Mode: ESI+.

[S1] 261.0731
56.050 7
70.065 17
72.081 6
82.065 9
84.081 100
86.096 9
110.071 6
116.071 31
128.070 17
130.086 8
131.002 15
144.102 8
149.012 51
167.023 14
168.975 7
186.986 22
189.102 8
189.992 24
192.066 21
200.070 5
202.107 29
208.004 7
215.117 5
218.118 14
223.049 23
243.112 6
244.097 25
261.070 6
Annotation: Small ions: 144.102 C7H14NO2+, 130.086 C6H12NO2+, 128.070 C6H10NO2+, 116.071 C5H10NO2+, 110.071 C5H8N3+, 86.096 C5H12N+, 84.081 C5H10N+, 82.065 C5H8N+, 72.081 C4H10N+, 70.065 C4H8N+, 56.050 C3H6N+. Often a marker: 84.081 (lysine or pipecolate immonium), 70.065 (proline immonium); isomers are possible. RT = 130 s

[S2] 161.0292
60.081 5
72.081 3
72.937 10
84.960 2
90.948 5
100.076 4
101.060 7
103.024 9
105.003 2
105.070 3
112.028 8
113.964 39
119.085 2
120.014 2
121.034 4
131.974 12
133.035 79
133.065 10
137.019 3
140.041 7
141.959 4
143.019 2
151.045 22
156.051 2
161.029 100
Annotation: Losses from the precursor: CO to 133.035. RT = 124 s

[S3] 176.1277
86.096 100 C5H12N+ (C3H6O3 lost)
95.085 2
106.992 4
123.023 3
125.003 8
130.123 11 C7H16NO+ (CH2O2 lost)
131.002 3
135.023 5
149.012 6
158.003 5
176.128 29 C8H18NO3+ precursor
Annotation: Likely formula C8H17NO3 ([M+H]+, ion C8H18NO3+). (p = 0.77). RT = 138 s.
Candidates for C8H17NO3 [M+H]+, with the chance of each: 0.40 2-hydroxyethyl 2-amino-4-methylpentanoate, CC(C)CC(N)C(=O)OCCO | 0.06 CCC(C)C(N)C(=O)OCCO (in silico) | 0.54 none of these

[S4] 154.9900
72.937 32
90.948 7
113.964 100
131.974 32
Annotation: Likely inorganic or metal-containing ion. (p = 0.80). RT = 126 s

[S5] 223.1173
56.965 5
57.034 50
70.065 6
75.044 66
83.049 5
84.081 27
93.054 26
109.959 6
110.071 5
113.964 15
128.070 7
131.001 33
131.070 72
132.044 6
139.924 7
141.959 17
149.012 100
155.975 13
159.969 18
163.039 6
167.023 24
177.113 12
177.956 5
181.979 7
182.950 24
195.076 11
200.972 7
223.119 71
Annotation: Losses from the precursor: CH2O2 to 177.113. Small ions: 132.044 C8H6NO+, 131.070 C6H11O3+, 128.070 C6H10NO2+, 110.071 C5H8N3+, 93.054 C3H9O3+, 84.081 C5H10N+, 75.044 C3H7O2+, 70.065 C4H8N+, 57.034 C3H5O+. Often a marker: 84.081 (lysine or pipecolate immonium); isomers are possible. RT = 129 s

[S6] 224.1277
57.034 4 C3H5O+ (C9H13NO2 lost)
58.065 12 C3H8N+ (C9H10O3 lost)
60.081 7 C3H10N+ (C9H8O3 lost)
75.044 3 C3H7O2+ (C9H11NO lost)
79.054 5 C6H7+ (C6H11NO3 lost)
84.081 5 C5H10N+ (C7H8O3 lost)
93.070 14 C7H9+ (C5H9NO3 lost)
113.964 11
119.049 4 C8H7O+ (C4H11NO2 lost)
121.065 16 C8H9O+ (C4H9NO2 lost)
131.070 3 C6H11O3+ (C6H7N lost)
131.974 4
132.044 3
141.921 6
141.959 14
149.012 8
155.975 8
156.983 5
159.931 3
159.969 13
164.984 6
165.055 51 C9H9O3+ (C3H9N lost)
177.956 4
178.086 3 C10H12NO2+ (C2H6O lost)
182.951 18
182.975 2
200.972 6
224.128 100 C12H18NO3+ precursor
Annotation: Best ion formula, uncertain: C12H18NO3+. This scan alone may not settle the call. (p = 0.61). RT = 125 s

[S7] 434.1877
70.065 22 C4H8N+
72.081 15 C4H10N+
84.081 3 C5H10N+
86.060 5 C4H8NO+
116.071 8 C5H10NO2+
127.087 3 C6H11N2O+
128.070 8 C6H10NO2+
156.077 2 C6H10N3O2+
169.097 45 C8H13N2O2+
201.069 33
235.057 8
239.187 2 C12H23N4O+ (C5H9NO3S2 lost)
240.170 7 C12H22N3O2+ (C5H10N2O2S2 lost)
252.083 2 C8H18N3O2S2+ (C9H14N2O2 lost)
257.197 9 C12H25N4O2+ (C5H7NO2S2 lost)
266.099 5 C9H20N3O2S2+ (C8H12N2O2 lost)
272.141 12
289.169 5 C12H25N4O2S+ (C5H7NO2S lost)
304.113 6
306.130 12 C12H24N3O2S2+ (C5H8N2O2 lost)
323.157 32 C12H27N4O2S2+ (C5H5NO2 lost)
347.156 4 C14H27N4O2S2+ (C3H5NO2 lost)
374.168 9 C15H28N5O2S2+ (C2H4O2 lost)
375.152 6 C15H27N4O3S2+ (C2H5NO lost)
392.178 13 C15H30N5O3S2+ (C2H2O lost)
416.176 14
417.162 7 C17H29N4O4S2+ (NH3 lost)
434.188 100 C17H32N5O4S2+ precursor
Annotation: Likely formula C17H31N5O4S2 ([M+H]+, ion C17H32N5O4S2+). This scan alone may not settle the call. (p = 0.81). RT = 122 s

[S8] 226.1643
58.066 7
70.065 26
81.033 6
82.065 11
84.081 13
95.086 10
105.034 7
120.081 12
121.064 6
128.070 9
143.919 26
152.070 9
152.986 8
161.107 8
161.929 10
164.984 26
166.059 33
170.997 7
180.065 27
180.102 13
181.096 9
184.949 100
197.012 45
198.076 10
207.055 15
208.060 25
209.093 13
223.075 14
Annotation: Small ions: 95.086 C7H11+, 82.065 C5H8N+, 70.065 C4H8N+, 58.066 C3H8N+. Often a marker: 70.065 (proline immonium); isomers are possible. RT = 121 s

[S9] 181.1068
56.965 23
57.034 45 C3H5O+ (C4H12O4 lost)
59.049 45 C3H7O+ (C4H10O4 lost)
71.049 79 C4H7O+ (C3H10O4 lost)
75.044 41 C3H7O2+ (C4H10O3 lost)
83.049 6 C5H7O+ (C2H10O4 lost)
87.044 12 C4H7O2+ (C3H10O3 lost)
89.060 100 C4H9O2+ (C3H8O3 lost)
93.055 6 C3H9O3+ (C4H8O2 lost)
97.991 14
107.070 6 C4H11O3+ (C3H6O2 lost)
111.009 7
111.968 23
116.972 13
122.060 7
129.979 7
131.070 11 C6H11O3+ (CH6O2 lost)
135.032 11
139.924 38
139.963 9
139.988 7
140.040 7
145.008 32
151.018 9
157.935 14
157.974 8
158.048 15
163.018 89
Annotation: Best ion formula, uncertain: C7H17O5+. This scan alone may not settle the call. (p = 0.68). RT = 131 s

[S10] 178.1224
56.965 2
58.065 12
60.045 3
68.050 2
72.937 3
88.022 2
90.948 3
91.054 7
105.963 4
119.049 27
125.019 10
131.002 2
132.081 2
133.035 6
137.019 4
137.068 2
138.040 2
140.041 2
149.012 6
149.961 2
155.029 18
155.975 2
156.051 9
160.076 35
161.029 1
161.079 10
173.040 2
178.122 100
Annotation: Best ion formula, uncertain: C11H16NO+. This scan alone may not settle the call. RT = 129 s

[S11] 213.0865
56.965 2
70.065 4
84.081 4
88.076 2
112.991 5
125.071 49 C6H9N2O+ (C3H4O3 lost)
128.070 3
131.002 20
131.930 15
147.945 2
149.012 29
149.940 25
150.091 4
153.066 28 C7H9N2O2+ (C2H4O2 lost)
167.023 5
168.138 7
170.993 2
195.076 100 C9H11N2O3+ (H2O lost)
213.089 12 C9H13N2O4+ precursor
Annotation: Tentatively O=C(O)CC1NC(=O)C2CCCN2C1=O or a related isomer (C9H12N2O4, [M+H]+). (p = 0.53). RT = 123 s.
Candidates for C9H12N2O4 [M+H]+, with the chance of each: 0.53 O=C(O)CC1NC(=O)C2CCCN2C1=O | 0.47 none of these

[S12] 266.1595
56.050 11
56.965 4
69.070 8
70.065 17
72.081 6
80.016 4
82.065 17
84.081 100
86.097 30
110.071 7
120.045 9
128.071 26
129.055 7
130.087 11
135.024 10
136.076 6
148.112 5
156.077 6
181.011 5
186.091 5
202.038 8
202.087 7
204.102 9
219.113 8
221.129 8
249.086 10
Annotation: Losses from the precursor: C6H12O6 to 86.097. Small ions: 156.077 C6H10N3O2+, 130.087 C6H12NO2+, 110.071 C5H8N3+, 86.097 C5H12N+, 84.081 C5H10N+, 72.081 C4H10N+, 70.065 C4H8N+, 69.070 C5H9+, 56.050 C3H6N+. Often a marker: 86.097 (leucine or isoleucine immonium), 84.081 (lysine or pipecolate immonium), 70.065 (proline immonium); isomers are possible. Tentative formulas, best first: C12H20N5O2+ 0.10. RT = 141 s

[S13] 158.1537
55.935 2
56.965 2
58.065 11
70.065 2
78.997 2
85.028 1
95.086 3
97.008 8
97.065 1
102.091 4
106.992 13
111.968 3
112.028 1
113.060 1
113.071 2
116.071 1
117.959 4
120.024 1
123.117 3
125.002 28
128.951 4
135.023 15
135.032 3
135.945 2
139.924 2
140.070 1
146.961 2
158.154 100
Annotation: Best ion formula, uncertain: C9H20NO+. This scan alone may not settle the call. RT = 123 s

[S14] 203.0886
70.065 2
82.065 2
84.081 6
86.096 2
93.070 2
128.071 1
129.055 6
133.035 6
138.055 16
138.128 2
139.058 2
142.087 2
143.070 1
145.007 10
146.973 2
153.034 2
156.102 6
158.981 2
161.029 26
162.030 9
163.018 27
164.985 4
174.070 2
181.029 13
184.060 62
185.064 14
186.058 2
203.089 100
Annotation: Best ion formula, uncertain: C7H16NaO5+. Another ion of the same compound would help confirm this. Some main peaks are unassigned, so the spectrum may be mixed. RT = 131 s

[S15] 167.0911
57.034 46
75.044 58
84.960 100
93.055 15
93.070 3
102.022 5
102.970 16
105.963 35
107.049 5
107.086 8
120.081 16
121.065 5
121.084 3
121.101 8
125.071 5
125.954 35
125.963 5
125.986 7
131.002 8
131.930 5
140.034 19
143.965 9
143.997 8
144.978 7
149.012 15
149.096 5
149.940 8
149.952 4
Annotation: Small ions: 125.071 C6H9N2O+, 93.055 C3H9O3+, 75.044 C3H7O2+. RT = 121 s

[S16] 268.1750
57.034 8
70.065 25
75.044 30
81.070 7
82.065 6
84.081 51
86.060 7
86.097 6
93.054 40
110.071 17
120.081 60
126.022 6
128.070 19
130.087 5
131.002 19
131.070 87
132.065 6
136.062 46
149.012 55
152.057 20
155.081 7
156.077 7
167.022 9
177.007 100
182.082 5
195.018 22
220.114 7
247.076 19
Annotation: Small ions: 156.077 C6H10N3O2+, 155.081 C7H11N2O2+, 136.062 C5H6N5+, 110.071 C5H8N3+, 93.054 C3H9O3+, 86.097 C5H12N+, 81.070 C6H9+, 75.044 C3H7O2+, 70.065 C4H8N+, 57.034 C3H5O+. Often a marker: 136.062 (protonated adenine), 110.071 (histidine immonium), 70.065 (proline immonium); isomers are possible. RT = 131 s

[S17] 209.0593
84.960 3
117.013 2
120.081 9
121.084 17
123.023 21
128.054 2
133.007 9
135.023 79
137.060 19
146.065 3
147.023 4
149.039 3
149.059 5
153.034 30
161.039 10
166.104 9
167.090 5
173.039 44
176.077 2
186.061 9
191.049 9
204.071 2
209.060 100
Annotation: Likely calcium adduct ion: CaC8H13N2O2+. This scan alone may not settle the call. (p = 0.81). RT = 137 s

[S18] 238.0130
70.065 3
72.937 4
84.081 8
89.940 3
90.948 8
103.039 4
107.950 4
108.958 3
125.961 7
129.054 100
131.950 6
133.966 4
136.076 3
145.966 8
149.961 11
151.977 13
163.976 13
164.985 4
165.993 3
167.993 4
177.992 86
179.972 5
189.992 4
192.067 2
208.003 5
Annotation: Likely inorganic or metal-containing ion. (p = 0.80). RT = 134 s

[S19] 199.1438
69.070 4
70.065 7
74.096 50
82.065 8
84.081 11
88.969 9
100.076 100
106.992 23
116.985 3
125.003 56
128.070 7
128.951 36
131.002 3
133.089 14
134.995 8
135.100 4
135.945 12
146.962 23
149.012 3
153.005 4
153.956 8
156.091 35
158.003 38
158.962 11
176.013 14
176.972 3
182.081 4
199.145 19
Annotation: The ion is C10H19N2O2+. Some main peaks are unassigned, so the spectrum may be mixed. RT = 140 s

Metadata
Species: Panthera leo
Instrument: Q Exactive
Method: LC-MS/MS, Q Exactive, DDA
Material: feces
Extract: 50% methanol
Study: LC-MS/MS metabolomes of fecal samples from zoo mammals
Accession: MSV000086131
